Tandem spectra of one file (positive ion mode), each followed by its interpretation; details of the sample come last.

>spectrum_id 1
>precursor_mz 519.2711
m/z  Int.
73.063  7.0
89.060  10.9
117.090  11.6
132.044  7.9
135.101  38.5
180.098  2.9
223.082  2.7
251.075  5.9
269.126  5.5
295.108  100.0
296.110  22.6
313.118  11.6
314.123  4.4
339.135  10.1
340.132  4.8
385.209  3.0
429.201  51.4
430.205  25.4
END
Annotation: Low-mass fragments fit 135.101 C6H15O3+, 89.060 C4H9O2+. tR 5.6 min.

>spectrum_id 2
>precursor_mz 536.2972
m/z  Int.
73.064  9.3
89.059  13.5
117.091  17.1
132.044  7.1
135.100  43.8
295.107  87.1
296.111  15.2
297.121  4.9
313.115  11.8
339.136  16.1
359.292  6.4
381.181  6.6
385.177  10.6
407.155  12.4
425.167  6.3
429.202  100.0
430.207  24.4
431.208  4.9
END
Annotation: Low-mass fragments fit 135.100 C6H15O3+, 117.091 C6H13O2+, 89.059 C4H9O2+. tR 5.6 min.

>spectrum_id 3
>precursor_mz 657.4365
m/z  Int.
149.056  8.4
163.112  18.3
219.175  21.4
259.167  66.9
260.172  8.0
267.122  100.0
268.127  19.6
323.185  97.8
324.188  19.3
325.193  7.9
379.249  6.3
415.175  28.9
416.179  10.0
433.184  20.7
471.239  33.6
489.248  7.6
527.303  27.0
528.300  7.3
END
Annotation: Composition C39H61O8+; not identified further. This scan alone may not settle the call. tR 8.0 min.

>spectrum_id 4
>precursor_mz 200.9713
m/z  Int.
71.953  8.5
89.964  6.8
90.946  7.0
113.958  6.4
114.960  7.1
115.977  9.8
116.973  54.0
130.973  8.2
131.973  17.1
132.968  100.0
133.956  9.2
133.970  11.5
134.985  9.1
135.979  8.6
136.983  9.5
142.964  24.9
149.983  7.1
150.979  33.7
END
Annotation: Reads as inorganic or metal-containing ion. tR 12.2 min.

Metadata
Sample origin: Homo sapiens
Acquired on: maXis
Study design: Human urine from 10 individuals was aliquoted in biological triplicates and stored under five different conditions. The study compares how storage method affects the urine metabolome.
Material: urine
Treatment: flash freeze
Study: Urine Storage Study 5.16.22
